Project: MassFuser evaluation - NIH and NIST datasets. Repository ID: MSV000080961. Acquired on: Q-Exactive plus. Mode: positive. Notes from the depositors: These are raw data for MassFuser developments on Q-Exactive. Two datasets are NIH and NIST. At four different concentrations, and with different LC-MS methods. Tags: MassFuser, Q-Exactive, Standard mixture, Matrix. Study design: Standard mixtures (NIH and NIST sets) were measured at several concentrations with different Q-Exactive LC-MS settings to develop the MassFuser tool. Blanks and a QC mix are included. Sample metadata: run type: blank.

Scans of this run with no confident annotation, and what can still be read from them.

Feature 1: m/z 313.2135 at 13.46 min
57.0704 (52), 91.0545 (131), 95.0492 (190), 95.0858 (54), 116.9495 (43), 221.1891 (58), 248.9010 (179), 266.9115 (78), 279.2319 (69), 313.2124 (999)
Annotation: Tentative composition C19H30NaO2+.
Peak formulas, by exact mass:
- 313.2124 precursor
- 221.1891 C15H25O+ (C4H5NaO lost)
- 95.0858 C7H11+
- 95.0492 C6H7O+
- 91.0545 C7H7+
- 57.0704 C4H9+
Possible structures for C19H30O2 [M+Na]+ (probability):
- androst-5-en-3beta,17beta-diol, CC12CCC(O)CC1=CCC1C2CCC2(C)C(O)CCC12, p=21%
- 4-dodecylbenzoic acid, CCCCCCCCCCCCc1ccc(C(=O)O)cc1, p=5%
- something else, p=74%

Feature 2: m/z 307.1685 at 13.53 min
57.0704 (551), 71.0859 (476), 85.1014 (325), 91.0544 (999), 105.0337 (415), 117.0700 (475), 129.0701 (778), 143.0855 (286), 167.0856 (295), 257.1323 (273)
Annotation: C21H23O2+; most likely C21H22O2 as [M+H]+. No structure assigned.
Peak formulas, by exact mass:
- 257.1323 C20H17+ (CH6O2 lost)
- 167.0856 C13H11+
- 143.0855 C11H11+
- 129.0701 C10H9+
- 117.0700 C9H9+
- 105.0337 C7H5O+
- 91.0544 C7H7+
- 85.1014 C6H13+
- 71.0859 C5H11+
- 57.0704 C4H9+

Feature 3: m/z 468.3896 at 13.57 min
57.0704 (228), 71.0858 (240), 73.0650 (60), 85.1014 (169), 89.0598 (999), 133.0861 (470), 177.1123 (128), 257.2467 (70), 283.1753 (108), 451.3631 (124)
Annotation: Tentatively Hexaethylene glycol monododecyl ether, CCCCCCCCCCCCOCCOCCOCCOCCOCCOCCO or a related isomer (C24H50O7, [M+NH4]+). Class: Organooxygen compounds.
Peak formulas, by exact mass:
- 451.3631 C24H51O7+ (NH3 lost)
- 283.1753 C12H27O7+
- 257.2467 C16H33O2+
- 85.1014 C6H13+
- 73.0650 C4H9O+
- 71.0858 C5H11+
- 57.0704 C4H9+
Possible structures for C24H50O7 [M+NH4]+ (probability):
- Hexaethylene glycol monododecyl ether, CCCCCCCCCCCCOCCOCCOCCOCCOCCOCCO, p=57%
- something else, p=43%

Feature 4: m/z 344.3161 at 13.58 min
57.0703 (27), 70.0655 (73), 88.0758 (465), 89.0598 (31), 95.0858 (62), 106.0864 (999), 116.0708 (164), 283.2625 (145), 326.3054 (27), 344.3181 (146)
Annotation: Likely N,N-bis(2-hydroxyethyl)hexadecanamide, CCCCCCCCCCCCCCCC(=O)N(CCO)CCO or a close isomer (C20H41NO3, [M+H]+). Class: Fatty Acyls.
Peak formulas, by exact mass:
- 344.3181 precursor
- 283.2625 C18H35O2+ (C2H7NO lost)
- 116.0708 C5H10NO2+
- 106.0864 C4H12NO2+
- 95.0858 C7H11+
- 88.0758 C4H10NO+
- 70.0655 C4H8N+
Possible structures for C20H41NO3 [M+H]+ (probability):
- N,N-bis(2-hydroxyethyl)hexadecanamide, CCCCCCCCCCCCCCCC(=O)N(CCO)CCO, p=76%
- something else, p=24%

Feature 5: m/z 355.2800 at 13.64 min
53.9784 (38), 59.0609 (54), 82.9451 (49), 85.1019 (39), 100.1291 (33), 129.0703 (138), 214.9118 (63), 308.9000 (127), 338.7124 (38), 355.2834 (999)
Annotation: Formula: undetermined. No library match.

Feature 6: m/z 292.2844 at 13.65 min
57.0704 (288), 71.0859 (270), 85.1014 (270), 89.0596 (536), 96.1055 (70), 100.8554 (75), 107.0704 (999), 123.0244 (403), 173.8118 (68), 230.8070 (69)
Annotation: Likely 2-(2-dodecoxyethoxy)ethanol, CCCCCCCCCCCCOCCOCCO or a close isomer (C16H34O3, [M+NH4]+). Class: Organooxygen compounds.
Peak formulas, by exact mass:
- 107.0704 C4H11O3+
- 85.1014 C6H13+
- 71.0859 C5H11+
- 57.0704 C4H9+
Possible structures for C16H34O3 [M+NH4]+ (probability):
- 2-(2-dodecoxyethoxy)ethanol, CCCCCCCCCCCCOCCOCCO, p=72%
- 2-[2-(10-methylundecoxy)ethoxy]ethanol, CC(C)CCCCCCCCCOCCOCCO, p=3%
- something else, p=25%

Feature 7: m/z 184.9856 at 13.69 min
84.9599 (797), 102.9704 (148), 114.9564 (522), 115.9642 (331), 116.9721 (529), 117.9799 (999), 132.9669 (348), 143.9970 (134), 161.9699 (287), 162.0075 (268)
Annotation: Reads as inorganic or metal-containing ion.
